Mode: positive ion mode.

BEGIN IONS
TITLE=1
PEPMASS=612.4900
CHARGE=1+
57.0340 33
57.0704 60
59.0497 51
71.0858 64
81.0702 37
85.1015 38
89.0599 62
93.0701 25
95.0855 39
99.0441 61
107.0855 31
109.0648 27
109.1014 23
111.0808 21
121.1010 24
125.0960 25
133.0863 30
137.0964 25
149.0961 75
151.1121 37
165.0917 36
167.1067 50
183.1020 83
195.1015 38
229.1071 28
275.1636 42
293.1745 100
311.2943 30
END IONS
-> Fragments with one fitting formula: 151.1121 C10H15O+, 137.0964 C9H13O+, 133.0863 C6H13O3+, 111.0808 C7H11O+, 109.1014 C8H13+, 107.0855 C8H11+, 95.0855 C7H11+, 93.0701 C7H9+, 89.0599 C4H9O2+, 85.1015 C6H13+, 81.0702 C6H9+, 71.0858 C5H11+, 59.0497 C3H7O+, 57.0704 C4H9+, 57.0340 C3H5O+. Commonly read as 133.0863 (polyethylene glycol unit), 89.0599 (polyethylene glycol unit), though other structures fit. No confident formula. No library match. tR 6.3 min.

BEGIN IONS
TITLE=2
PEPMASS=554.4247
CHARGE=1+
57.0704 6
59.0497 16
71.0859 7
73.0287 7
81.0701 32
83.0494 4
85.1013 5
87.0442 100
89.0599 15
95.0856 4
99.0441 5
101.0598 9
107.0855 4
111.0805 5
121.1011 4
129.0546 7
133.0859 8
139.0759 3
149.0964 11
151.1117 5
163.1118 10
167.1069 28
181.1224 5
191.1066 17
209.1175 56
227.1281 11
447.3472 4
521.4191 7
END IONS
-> Likely formula C28H56O9 ([M+NH4]+, ion C28H60NO9+). A better scan would help confirm this. Confidence 0.84. tR 6.4 min.
Chance of each structure for C28H56O9 [M+NH4]+: CCCCCCCCCCCCCC(=O)OCCOCCOCCOCCOCCOCCOCCO: 21%; none of these: 79%
Peaks: 227.1281 C12H19O4+; 209.1175 C12H17O3+; 191.1066 C12H15O2+; 181.1224 C11H17O2+; 167.1069 C10H15O2+; 163.1118 C11H15O+; 151.1117 C10H15O+; 149.0964 C10H13O+; 133.0859 C6H13O3+; 129.0546 C6H9O3+; 111.0805 C7H11O+; 107.0855 C8H11+; 101.0598 C5H9O2+; 99.0441 C5H7O2+; 89.0599 C4H9O2+; 87.0442 C4H7O2+; 85.1013 C6H13+; 81.0701 C6H9+; 73.0287 C3H5O2+; 71.0859 C5H11+; 59.0497 C3H7O+; 57.0704 C4H9+

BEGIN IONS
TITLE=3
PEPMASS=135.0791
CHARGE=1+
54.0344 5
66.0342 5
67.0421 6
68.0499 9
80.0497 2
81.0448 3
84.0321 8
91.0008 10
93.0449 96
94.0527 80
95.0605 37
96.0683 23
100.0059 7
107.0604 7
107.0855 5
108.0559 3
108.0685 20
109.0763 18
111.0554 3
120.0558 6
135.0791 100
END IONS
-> Precursor loses HCN to 108.0685. Fragments with one fitting formula: 107.0604 C6H7N2+, 95.0605 C5H7N2+, 93.0449 C5H5N2+, 68.0499 C4H6N+, 66.0342 C4H4N+. No confident formula. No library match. tR 6.3 min.

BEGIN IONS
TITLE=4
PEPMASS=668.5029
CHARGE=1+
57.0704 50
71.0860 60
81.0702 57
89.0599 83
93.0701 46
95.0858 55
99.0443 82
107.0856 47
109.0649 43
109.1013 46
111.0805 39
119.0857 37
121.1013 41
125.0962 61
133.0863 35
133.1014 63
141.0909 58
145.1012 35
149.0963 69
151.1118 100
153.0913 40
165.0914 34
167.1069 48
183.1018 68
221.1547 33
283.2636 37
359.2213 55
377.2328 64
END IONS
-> Fragments with one fitting formula: 149.0963 C10H13O+, 145.1012 C11H13+, 133.1014 C10H13+, 133.0863 C6H13O3+, 119.0857 C9H11+, 109.1013 C8H13+, 107.0856 C8H11+, 99.0443 C5H7O2+, 95.0858 C7H11+, 93.0701 C7H9+, 89.0599 C4H9O2+, 81.0702 C6H9+, 71.0860 C5H11+, 57.0704 C4H9+. Commonly read as 133.0863 (polyethylene glycol unit), 89.0599 (polyethylene glycol unit), though other structures fit. No confident formula. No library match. tR 6.3 min.

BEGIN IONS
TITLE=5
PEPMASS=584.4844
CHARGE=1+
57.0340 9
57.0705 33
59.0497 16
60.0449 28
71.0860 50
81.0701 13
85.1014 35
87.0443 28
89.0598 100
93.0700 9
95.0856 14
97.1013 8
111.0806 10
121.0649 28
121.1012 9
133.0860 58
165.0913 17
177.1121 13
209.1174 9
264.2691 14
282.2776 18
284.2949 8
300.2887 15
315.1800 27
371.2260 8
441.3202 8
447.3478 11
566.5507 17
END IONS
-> Fragments with one fitting formula: 97.1013 C7H13+, 95.0856 C7H11+, 93.0700 C7H9+, 89.0598 C4H9O2+, 87.0443 C4H7O2+, 85.1014 C6H13+, 81.0701 C6H9+, 71.0860 C5H11+, 60.0449 C2H6NO+, 59.0497 C3H7O+, 57.0705 C4H9+, 57.0340 C3H5O+. Commonly read as 89.0598 (polyethylene glycol unit), though other structures fit. No confident formula. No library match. tR 6.3 min.

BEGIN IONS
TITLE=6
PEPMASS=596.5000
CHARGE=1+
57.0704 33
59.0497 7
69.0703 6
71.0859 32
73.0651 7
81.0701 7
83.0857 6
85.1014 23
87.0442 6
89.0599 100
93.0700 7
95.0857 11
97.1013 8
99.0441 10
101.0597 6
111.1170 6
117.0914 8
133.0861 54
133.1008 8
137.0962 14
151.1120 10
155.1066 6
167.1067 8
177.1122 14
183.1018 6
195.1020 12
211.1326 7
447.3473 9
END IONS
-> Fragments with one fitting formula: 151.1120 C10H15O+, 133.1008 C10H13+, 117.0914 C6H13O2+, 111.1170 C8H15+, 97.1013 C7H13+, 95.0857 C7H11+, 93.0700 C7H9+, 89.0599 C4H9O2+, 87.0442 C4H7O2+, 85.1014 C6H13+, 83.0857 C6H11+, 81.0701 C6H9+, 73.0651 C4H9O+, 71.0859 C5H11+, 69.0703 C5H9+, 59.0497 C3H7O+, 57.0704 C4H9+. Commonly read as 89.0599 (polyethylene glycol unit), though other structures fit. No confident formula. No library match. tR 6.2 min.

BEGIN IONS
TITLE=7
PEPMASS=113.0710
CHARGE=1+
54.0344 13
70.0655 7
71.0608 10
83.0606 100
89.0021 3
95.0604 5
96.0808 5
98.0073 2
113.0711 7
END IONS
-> Likely formula C5H8N2O ([M+H]+, ion C5H9N2O+). Confidence 0.77. tR 6.3 min.
Peaks: 113.0711 C5H9N2O+ (precursor); 95.0604 C5H7N2+ (H2O lost); 83.0606 C4H7N2+ (CH2O lost); 71.0608 C3H7N2+ (C2H2O lost); 70.0655 C4H8N+ (HNCO lost); 54.0344 C3H4N+ (C2H5NO lost)

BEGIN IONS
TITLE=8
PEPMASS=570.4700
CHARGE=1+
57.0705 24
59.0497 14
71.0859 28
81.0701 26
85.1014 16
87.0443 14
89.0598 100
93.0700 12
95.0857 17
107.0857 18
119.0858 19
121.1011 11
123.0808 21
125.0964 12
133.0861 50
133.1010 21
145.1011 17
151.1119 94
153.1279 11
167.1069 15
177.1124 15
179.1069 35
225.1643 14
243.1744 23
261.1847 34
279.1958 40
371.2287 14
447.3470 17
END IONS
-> Fragments with one fitting formula: 153.1279 C10H17O+, 145.1011 C11H13+, 133.1010 C10H13+, 119.0858 C9H11+, 107.0857 C8H11+, 95.0857 C7H11+, 93.0700 C7H9+, 89.0598 C4H9O2+, 87.0443 C4H7O2+, 85.1014 C6H13+, 81.0701 C6H9+, 71.0859 C5H11+, 59.0497 C3H7O+, 57.0705 C4H9+. Commonly read as 89.0598 (polyethylene glycol unit), though other structures fit. No confident formula. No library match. tR 6.4 min.

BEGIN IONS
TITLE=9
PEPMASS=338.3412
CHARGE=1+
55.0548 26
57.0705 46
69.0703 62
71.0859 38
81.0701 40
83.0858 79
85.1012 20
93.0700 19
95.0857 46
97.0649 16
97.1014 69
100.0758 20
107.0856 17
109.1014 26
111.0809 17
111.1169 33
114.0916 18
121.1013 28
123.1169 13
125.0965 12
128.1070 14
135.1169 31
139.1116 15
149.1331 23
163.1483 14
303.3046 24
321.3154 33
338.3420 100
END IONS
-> Likely formula C22H43NO ([M+H]+, ion C22H44NO+). Confidence 0.95. tR 6.2 min.
Peaks: 338.3420 C22H44NO+ (precursor); 321.3154 C22H41O+ (NH3 lost); 303.3046 C22H39+ (H2O + NH3 lost); 163.1483 C12H19+ (C10H25NO lost); 149.1331 C11H17+ (C11H27NO lost); 139.1116 C9H15O+ (C13H29N lost); 135.1169 C10H15+; 128.1070 C7H14NO+; 123.1169 C9H15+; 114.0916 C6H12NO+; 111.1169 C8H15+; 111.0809 C7H11O+; 109.1014 C8H13+; 107.0856 C8H11+; 100.0758 C5H10NO+; 97.1014 C7H13+; 97.0649 C6H9O+; 95.0857 C7H11+; 93.0700 C7H9+; 85.1012 C6H13+; 83.0858 C6H11+; 81.0701 C6H9+; 71.0859 C5H11+; 69.0703 C5H9+; 57.0705 C4H9+; 55.0548 C4H7+

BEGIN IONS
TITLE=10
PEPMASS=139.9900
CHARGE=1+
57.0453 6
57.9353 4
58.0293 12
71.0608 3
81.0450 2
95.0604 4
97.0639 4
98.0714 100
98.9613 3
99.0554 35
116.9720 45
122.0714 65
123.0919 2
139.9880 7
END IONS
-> No confident formula. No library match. tR 6.2 min.

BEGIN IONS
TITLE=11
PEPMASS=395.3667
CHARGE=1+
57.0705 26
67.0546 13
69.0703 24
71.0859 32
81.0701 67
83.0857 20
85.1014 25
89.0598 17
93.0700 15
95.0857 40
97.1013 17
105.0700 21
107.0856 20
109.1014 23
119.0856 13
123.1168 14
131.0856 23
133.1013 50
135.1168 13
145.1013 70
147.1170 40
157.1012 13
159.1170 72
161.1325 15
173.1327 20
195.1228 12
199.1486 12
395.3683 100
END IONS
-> Likely formula C29H50O2 ([M+H-2H2O]+, ion C29H47+). Confidence 0.86. tR 6.3 min.
Peaks: 395.3683 C29H47+ (precursor); 199.1486 C15H19+ (C14H28 lost); 173.1327 C13H17+; 161.1325 C12H17+; 159.1170 C12H15+; 157.1012 C12H13+; 147.1170 C11H15+; 145.1013 C11H13+; 135.1168 C10H15+; 133.1013 C10H13+; 131.0856 C10H11+; 123.1168 C9H15+; 119.0856 C9H11+; 109.1014 C8H13+; 107.0856 C8H11+; 105.0700 C8H9+; 97.1013 C7H13+; 95.0857 C7H11+; 93.0700 C7H9+; 85.1014 C6H13+; 83.0857 C6H11+; 81.0701 C6H9+; 71.0859 C5H11+; 69.0703 C5H9+; 67.0546 C5H7+; 57.0705 C4H9+

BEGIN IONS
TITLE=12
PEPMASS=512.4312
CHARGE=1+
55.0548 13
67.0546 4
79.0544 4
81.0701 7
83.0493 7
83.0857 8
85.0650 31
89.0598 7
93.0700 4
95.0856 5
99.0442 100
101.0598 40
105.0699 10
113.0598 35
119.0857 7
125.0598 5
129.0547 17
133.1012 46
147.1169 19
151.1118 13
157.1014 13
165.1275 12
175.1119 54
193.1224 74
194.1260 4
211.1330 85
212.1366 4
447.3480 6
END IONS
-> Likely formula C30H54O5 ([M+NH4]+, ion C30H58NO5+). Confidence 0.78. tR 6.3 min.
Peaks: 211.1330 C12H19O3+; 193.1224 C12H17O2+; 175.1119 C12H15O+; 165.1275 C11H17O+; 157.1014 C12H13+; 151.1118 C10H15O+; 147.1169 C11H15+; 133.1012 C10H13+; 129.0547 C6H9O3+; 125.0598 C7H9O2+; 119.0857 C9H11+; 113.0598 C6H9O2+; 105.0699 C8H9+; 101.0598 C5H9O2+; 99.0442 C5H7O2+; 95.0856 C7H11+; 93.0700 C7H9+; 85.0650 C5H9O+; 83.0857 C6H11+; 83.0493 C5H7O+; 81.0701 C6H9+; 79.0544 C6H7+; 55.0548 C4H7+

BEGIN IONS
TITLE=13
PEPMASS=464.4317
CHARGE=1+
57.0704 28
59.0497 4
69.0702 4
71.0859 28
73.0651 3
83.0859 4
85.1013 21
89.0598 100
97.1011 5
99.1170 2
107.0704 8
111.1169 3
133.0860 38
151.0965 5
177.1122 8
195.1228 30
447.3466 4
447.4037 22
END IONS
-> Tentatively 2-[2-[2-(2-octadecoxyethoxy)ethoxy]ethoxy]ethanol, CCCCCCCCCCCCCCCCCCOCCOCCOCCOCCO or a related isomer (C26H54O5, [M+NH4]+). Confidence 0.68. tR 6.3 min.
Chance of each structure for C26H54O5 [M+NH4]+: 2-[2-[2-(2-octadecoxyethoxy)ethoxy]ethoxy]ethanol, CCCCCCCCCCCCCCCCCCOCCOCCOCCOCCO: 68%; none of these: 32%
Peaks: 447.4037 C26H55O5+ (NH3 lost); 195.1228 C8H19O5+; 151.0965 C6H15O4+; 107.0704 C4H11O3+; 97.1011 C7H13+; 85.1013 C6H13+; 71.0859 C5H11+; 57.0704 C4H9+

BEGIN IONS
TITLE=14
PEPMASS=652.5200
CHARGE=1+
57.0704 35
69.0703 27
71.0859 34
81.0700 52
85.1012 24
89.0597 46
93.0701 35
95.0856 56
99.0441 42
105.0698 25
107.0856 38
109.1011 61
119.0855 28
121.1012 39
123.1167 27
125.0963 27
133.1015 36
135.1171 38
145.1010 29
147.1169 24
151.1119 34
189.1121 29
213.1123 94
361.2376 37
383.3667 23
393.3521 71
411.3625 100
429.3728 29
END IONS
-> Fragments with one fitting formula: 147.1169 C11H15+, 145.1010 C11H13+, 135.1171 C10H15+, 133.1015 C10H13+, 123.1167 C9H15+, 119.0855 C9H11+, 109.1011 C8H13+, 107.0856 C8H11+, 105.0698 C8H9+, 95.0856 C7H11+, 93.0701 C7H9+, 89.0597 C4H9O2+, 85.1012 C6H13+, 81.0700 C6H9+, 71.0859 C5H11+, 69.0703 C5H9+, 57.0704 C4H9+. Commonly read as 89.0597 (polyethylene glycol unit), though other structures fit. No confident formula. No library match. tR 6.4 min.

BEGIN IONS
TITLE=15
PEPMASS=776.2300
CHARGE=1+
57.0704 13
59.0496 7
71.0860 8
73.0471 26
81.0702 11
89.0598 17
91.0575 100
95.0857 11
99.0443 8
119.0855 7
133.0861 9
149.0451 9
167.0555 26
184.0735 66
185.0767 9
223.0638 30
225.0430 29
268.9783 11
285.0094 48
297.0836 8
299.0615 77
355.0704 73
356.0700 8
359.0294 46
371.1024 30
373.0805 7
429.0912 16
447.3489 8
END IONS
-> Reads as siloxane background ion. Confidence 0.95. tR 6.4 min.

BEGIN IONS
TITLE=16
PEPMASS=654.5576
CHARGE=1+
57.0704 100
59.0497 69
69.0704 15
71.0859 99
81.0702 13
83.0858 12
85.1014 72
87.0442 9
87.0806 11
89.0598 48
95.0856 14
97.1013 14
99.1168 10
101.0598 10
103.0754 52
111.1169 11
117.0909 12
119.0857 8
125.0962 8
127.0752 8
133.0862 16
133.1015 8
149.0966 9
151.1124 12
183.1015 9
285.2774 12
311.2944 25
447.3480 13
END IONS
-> Fragments with one fitting formula: 151.1124 C10H15O+, 149.0966 C10H13O+, 133.1015 C10H13+, 133.0862 C6H13O3+, 119.0857 C9H11+, 111.1169 C8H15+, 99.1168 C7H15+, 97.1013 C7H13+, 95.0856 C7H11+, 89.0598 C4H9O2+, 87.0806 C5H11O+, 87.0442 C4H7O2+, 85.1014 C6H13+, 83.0858 C6H11+, 81.0702 C6H9+, 71.0859 C5H11+, 69.0704 C5H9+, 59.0497 C3H7O+, 57.0704 C4H9+. Commonly read as 133.0862 (polyethylene glycol unit), 89.0598 (polyethylene glycol unit), though other structures fit. No confident formula. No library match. tR 6.2 min.

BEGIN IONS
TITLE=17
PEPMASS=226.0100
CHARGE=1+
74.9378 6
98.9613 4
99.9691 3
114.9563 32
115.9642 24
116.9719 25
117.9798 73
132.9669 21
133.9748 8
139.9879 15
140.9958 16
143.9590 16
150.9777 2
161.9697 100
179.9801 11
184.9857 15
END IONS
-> Reads as inorganic or metal-containing ion. Confidence 0.80. tR 6.2 min.

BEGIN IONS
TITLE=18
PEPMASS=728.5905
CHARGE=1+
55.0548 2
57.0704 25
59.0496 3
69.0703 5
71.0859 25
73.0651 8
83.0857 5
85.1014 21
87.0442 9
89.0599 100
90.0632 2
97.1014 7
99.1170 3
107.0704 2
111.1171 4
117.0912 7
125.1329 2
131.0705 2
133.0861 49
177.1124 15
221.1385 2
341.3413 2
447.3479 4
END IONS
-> Tentatively CCCCCCCCCCCCCCCCCCOCCOCCOCCOCCOCCOCCOCCOCCOCCOCCO or a related isomer (C38H78O11, [M+NH4]+). Class: Organooxygen compounds. Confidence 0.69. tR 6.2 min.
Chance of each structure for C38H78O11 [M+NH4]+: CCCCCCCCCCCCCCCCCCOCCOCCOCCOCCOCCOCCOCCOCCOCCOCCO: 69%; none of these: 31%
Peaks: 117.0912 C6H13O2+; 111.1171 C8H15+; 97.1014 C7H13+; 87.0442 C4H7O2+; 85.1014 C6H13+; 83.0857 C6H11+; 73.0651 C4H9O+; 71.0859 C5H11+; 69.0703 C5H9+; 57.0704 C4H9+

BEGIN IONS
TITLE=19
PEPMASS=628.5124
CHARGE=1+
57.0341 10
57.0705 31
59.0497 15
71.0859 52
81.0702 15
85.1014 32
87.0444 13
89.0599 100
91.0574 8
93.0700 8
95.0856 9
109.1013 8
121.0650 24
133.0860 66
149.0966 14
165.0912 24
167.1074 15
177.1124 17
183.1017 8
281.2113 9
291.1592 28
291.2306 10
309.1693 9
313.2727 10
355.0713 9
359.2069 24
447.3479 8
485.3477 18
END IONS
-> Tentative composition C36H70NO7+. A better scan would help confirm this. Confidence 0.73. tR 6.3 min.
Chance of each structure for C36H66O7 [M+NH4]+: CCCCCCCCCCCCCCCCCCc1ccc(OCCOCCOCCOCCOCCOCCO)cc1: 20%; none of these: 80%
Peaks: 485.3477 C27H49O7+ (C9H21N lost); 359.2069 C18H31O7+; 313.2727 C19H37O3+; 309.1693 C17H25O5+; 291.2306 C19H31O2+; 291.1592 C17H23O4+; 281.2113 C17H29O3+; 183.1017 C10H15O3+; 167.1074 C10H15O2+; 165.0912 C10H13O2+; 149.0966 C10H13O+; 121.0650 C8H9O+; 109.1013 C8H13+; 95.0856 C7H11+; 93.0700 C7H9+; 87.0444 C4H7O2+; 85.1014 C6H13+; 81.0702 C6H9+; 71.0859 C5H11+; 59.0497 C3H7O+; 57.0705 C4H9+; 57.0341 C3H5O+

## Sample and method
Species: Homo sapiens
Mass spectrometer: Q Exactive
Run details: material: arm skin; clinical group: healthy; method: C18 positive ESI, Q Exactive; extract: ethanol-water (9:1)
Project: Amerindians UrbanizationGradient
Accession: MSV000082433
